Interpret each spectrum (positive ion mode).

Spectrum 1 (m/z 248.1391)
54.040 -- 5
55.055 -- 10 [C4H7+]
61.996 -- 5
68.042 -- 7
70.065 -- 7 [C4H8N+]
101.059 -- 17 [C5H9O2+]
120.080 -- 8 [C8H10N+]
148.112 -- 60 [C10H14N+]
185.109 -- 7
203.105 -- 7
230.129 -- 100 [C13H16N3O+ (H2O lost)]
248.139 -- 88 [C13H18N3O2+ (precursor)]
Annotation?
Best ion formula, uncertain: C13H18N3O2+. This scan alone may not settle the call. tR 167 s.

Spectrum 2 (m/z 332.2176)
70.065 -- 5 [C4H8N+]
84.081 -- 7 [C5H10N+]
86.096 -- 71 [C5H12N+]
87.055 -- 5 [C3H7N2O+]
173.128 -- 100 [C8H17N2O2+]
192.857 -- 5
201.123 -- 13 [C9H17N2O3+]
Which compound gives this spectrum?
[M+H]+ of C15H29N3O5; a weak lead is Ser-Ile-Leu, CCC(C)C(NC(=O)C(N)CO)C(=O)NC(CC(C)C)C(=O)O or something close to it. Likely class: Carboxylic acids and derivatives. tR 165 s.
Ranked candidates for C15H29N3O5 [M+H]+: Ser-Ile-Ile, CCC(C)C(NC(=O)C(NC(=O)C(N)CO)C(C)CC)C(=O)O, p=0.16; Ser-Ile-Leu, CCC(C)C(NC(=O)C(N)CO)C(=O)NC(CC(C)C)C(=O)O, p=0.10; Ser-Leu-Leu, CC(C)CC(NC(=O)C(CC(C)C)NC(=O)C(N)CO)C(=O)O, p=0.04; Ser-Leu-Ile, CCC(C)C(NC(=O)C(CC(C)C)NC(=O)C(N)CO)C(=O)O, p=0.04; not listed, p=0.66

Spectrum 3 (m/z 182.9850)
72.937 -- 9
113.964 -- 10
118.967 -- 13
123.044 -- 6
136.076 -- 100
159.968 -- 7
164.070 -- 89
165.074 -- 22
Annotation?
Likely inorganic or metal-containing ion. This scan alone may not settle the call. tR 169 s.

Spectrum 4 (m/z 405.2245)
387.214 -- 10 [C21H32NaO5+ (H2O lost)]
388.217 -- 1
405.224 -- 100 [C21H34NaO6+ (precursor)]
Which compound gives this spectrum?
C21H34NaO6+; most likely C21H34O6 as [M+Na]+. No structure assigned. tR 178 s.
Ranked candidates for C21H34O6 [M+Na]+: Sarcostin, CC(O)C1(O)CCC2(O)C3(O)CC=C4CC(O)CCC4(C)C3CC(O)C12C, p=0.16; CC(O)C1(O)CCC2(O)C3CC=C4CC(O)CCC4(C)C3C(O)C2(O)C1C, p=0.03; not listed, p=0.81

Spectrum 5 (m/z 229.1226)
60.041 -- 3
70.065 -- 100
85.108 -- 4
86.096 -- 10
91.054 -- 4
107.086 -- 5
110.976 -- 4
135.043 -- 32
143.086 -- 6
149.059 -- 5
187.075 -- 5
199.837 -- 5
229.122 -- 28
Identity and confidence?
Low-mass fragments fit 143.086 C11H11+, 86.096 C5H12N+, 70.065 C4H8N+. Possible markers: 70.065 (proline immonium). Formula: undetermined. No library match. tR 181 s.

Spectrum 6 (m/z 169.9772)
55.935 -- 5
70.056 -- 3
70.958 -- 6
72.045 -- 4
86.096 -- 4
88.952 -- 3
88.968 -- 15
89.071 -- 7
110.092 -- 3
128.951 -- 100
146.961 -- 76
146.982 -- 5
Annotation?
Likely inorganic or metal-containing ion. tR 177 s.

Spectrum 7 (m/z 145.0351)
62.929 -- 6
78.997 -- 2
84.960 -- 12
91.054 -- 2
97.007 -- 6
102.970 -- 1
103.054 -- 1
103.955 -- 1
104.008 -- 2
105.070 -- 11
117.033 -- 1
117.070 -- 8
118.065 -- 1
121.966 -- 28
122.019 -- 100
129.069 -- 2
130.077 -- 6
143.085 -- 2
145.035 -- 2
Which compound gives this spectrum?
Formula: undetermined. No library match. tR 176 s.

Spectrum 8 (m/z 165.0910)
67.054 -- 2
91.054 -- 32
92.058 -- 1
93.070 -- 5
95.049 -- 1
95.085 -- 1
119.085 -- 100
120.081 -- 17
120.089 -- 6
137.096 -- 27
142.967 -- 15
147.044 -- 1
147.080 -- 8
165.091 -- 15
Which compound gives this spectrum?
Losses from the precursor: CO to 137.096, CH2O2 to 119.085. Tentative formulas, best first: C10H13O2+, score 0.92. Under C10H13O2+: fragments: 147.080 C10H11O+, 137.096 C9H13O+, 119.085 C9H11+, 93.070 C7H9+, 91.054 C7H7+. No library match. tR 164 s.

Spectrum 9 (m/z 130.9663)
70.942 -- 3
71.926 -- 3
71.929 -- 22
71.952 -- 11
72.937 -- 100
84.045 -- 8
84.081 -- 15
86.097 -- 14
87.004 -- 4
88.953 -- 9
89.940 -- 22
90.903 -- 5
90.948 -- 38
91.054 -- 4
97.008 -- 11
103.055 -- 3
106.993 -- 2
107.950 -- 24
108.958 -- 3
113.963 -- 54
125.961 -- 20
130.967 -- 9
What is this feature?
Likely inorganic or metal-containing ion. tR 157 s.

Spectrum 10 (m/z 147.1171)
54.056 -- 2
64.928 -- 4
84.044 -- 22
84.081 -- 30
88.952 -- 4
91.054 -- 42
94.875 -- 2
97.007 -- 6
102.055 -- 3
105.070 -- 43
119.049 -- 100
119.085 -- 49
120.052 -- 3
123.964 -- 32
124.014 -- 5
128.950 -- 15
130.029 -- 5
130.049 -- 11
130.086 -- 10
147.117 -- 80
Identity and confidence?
Losses from the precursor: C2H4 to 119.085, C3H6 to 105.070, C4H8 to 91.054. Low-mass fragments fit 119.085 C9H11+, 105.070 C8H9+, 91.054 C7H7+. Possible markers: 91.054 (benzyl or tropylium). Formula: undetermined. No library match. tR 157 s.

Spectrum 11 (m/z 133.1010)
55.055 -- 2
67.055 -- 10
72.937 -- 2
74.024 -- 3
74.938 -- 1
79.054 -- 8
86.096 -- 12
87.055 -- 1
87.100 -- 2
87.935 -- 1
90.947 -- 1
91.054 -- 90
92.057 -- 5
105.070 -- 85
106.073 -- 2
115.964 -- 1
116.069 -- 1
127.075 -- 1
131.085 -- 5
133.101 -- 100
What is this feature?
Losses from the precursor: C2H4 to 105.070, C3H6 to 91.054. Low-mass fragments fit 131.085 C10H11+, 105.070 C8H9+, 91.054 C7H7+, 79.054 C6H7+, 67.055 C5H7+. Possible markers: 91.054 (benzyl or tropylium). Formula: undetermined. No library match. tR 165 s.

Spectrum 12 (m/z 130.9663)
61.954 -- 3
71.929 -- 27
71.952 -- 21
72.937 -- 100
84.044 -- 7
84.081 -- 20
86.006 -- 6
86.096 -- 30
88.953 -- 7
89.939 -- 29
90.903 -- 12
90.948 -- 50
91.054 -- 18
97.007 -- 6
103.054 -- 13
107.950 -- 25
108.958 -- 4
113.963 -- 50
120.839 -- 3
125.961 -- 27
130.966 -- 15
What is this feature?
Likely inorganic or metal-containing ion. tR 182 s.

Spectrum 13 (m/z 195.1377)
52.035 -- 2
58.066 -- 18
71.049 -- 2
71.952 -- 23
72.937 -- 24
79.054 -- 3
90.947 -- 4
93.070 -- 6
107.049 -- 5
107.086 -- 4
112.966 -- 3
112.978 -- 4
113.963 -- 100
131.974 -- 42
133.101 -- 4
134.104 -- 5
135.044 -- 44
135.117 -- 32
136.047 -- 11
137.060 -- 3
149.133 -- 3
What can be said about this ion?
C12H19O2+; most likely C12H18O2 as [M+H]+. No structure assigned. Much of the strong signal is not assigned to this ion. tR 162 s.

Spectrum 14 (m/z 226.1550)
50.941 -- 2
55.055 -- 3
70.065 -- 3
84.056 -- 100 [C3H6N3+]
86.096 -- 20 [C5H12N+]
101.059 -- 4 [C5H9O2+]
126.055 -- 20 [C6H8NO2+]
165.102 -- 6 [C9H13N2O+ (C2H7NO lost)]
166.086 -- 20 [C9H12NO2+ (C2H8N2 lost)]
166.107 -- 4
184.097 -- 4
208.142 -- 3
226.155 -- 71 [C11H20N3O2+ (precursor)]
Which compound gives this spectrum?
Best ion formula, uncertain: C11H20N3O2+. Another ion of the same compound would help confirm this. tR 170 s.

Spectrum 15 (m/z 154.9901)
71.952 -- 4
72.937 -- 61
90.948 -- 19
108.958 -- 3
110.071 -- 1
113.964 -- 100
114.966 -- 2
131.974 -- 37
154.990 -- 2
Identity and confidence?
Likely inorganic or metal-containing ion. tR 174 s.

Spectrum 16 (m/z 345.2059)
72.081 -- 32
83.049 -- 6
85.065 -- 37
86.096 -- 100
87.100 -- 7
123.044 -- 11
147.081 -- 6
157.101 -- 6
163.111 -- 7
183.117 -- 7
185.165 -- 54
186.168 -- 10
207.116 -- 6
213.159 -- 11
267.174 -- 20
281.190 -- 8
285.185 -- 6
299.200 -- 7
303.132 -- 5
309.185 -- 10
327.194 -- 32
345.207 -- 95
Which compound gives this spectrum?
Losses from the precursor: H2O to 327.194. Low-mass fragments fit 163.111 C11H15O+, 157.101 C12H13+, 123.044 C7H7O2+, 86.096 C5H12N+, 85.065 C5H9O+, 83.049 C5H7O+, 72.081 C4H10N+. Possible markers: 86.096 (leucine or isoleucine immonium). Formula: undetermined. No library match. tR 173 s.

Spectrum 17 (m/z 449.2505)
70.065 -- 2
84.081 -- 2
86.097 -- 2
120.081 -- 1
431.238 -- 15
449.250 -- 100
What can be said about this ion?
Low-mass fragments fit 120.081 C8H10N+, 86.097 C5H12N+, 84.081 C5H10N+, 70.065 C4H8N+. Formula: undetermined. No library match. tR 164 s.

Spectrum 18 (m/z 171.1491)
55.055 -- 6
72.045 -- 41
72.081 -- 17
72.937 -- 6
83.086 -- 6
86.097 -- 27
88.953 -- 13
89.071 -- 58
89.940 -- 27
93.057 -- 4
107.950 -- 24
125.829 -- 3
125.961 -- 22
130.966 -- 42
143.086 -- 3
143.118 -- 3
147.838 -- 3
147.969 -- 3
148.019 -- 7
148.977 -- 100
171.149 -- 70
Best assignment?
Best ion formula, uncertain: C9H19N2O+. tR 176 s.

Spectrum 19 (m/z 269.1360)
85.065 -- 30 [C5H9O+]
93.070 -- 4 [C7H9+]
110.071 -- 14
183.046 -- 3
195.117 -- 4
209.132 -- 4
244.948 -- 3
251.179 -- 11
269.136 -- 100 [C12H22NaO5+ (precursor)]
Identity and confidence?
Best ion formula, uncertain: C12H22NaO5+. The call may need more than this one scan. tR 159 s.

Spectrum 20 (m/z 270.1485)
55.055 -- 6 [C4H7+]
93.103 -- 4
101.060 -- 15 [C5H9O2+]
170.096 -- 53 [C12H12N+]
174.784 -- 3
270.148 -- 100 [C17H20NO2+ (precursor)]
What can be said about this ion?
C17H20NO2+; most likely C17H20NO2 as [M]+. No structure assigned. tR 171 s.
Ranked candidates for C17H20NO2 [M]+: O=C(O)CCCC[n+]1ccc(Cc2ccccc2)cc1 (in silico), p=0.09; O=C(O)CCCC[n+]1cccc(Cc2ccccc2)c1 (in silico), p=0.08; not listed, p=0.83

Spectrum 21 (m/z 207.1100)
84.960 -- 15
105.070 -- 4
162.114 -- 2
165.102 -- 100 [C9H13N2O+ (C2H2O lost)]
207.113 -- 61 [C11H15N2O2+ (precursor)]
What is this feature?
C11H15N2O2+; most likely C11H14N2O2 as [M+H]+. No structure assigned. tR 171 s.

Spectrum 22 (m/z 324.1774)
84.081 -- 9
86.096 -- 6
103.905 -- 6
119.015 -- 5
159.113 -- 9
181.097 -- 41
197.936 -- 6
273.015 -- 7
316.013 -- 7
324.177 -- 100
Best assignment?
Best ion formula, uncertain: C15H27NNaO5+. Another ion of the same compound would help confirm this. tR 158 s.

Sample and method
Organism or sample type: Rattus norvegicus
MS platform: Q Exactive
Preparation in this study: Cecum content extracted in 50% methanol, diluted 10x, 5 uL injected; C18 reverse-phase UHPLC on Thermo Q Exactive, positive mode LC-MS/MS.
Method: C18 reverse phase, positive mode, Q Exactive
Extract: 50% MeOH
Material: cecum
Setting: site MI
Project: CMI - SEED - Cecum Metabolomics
Accession: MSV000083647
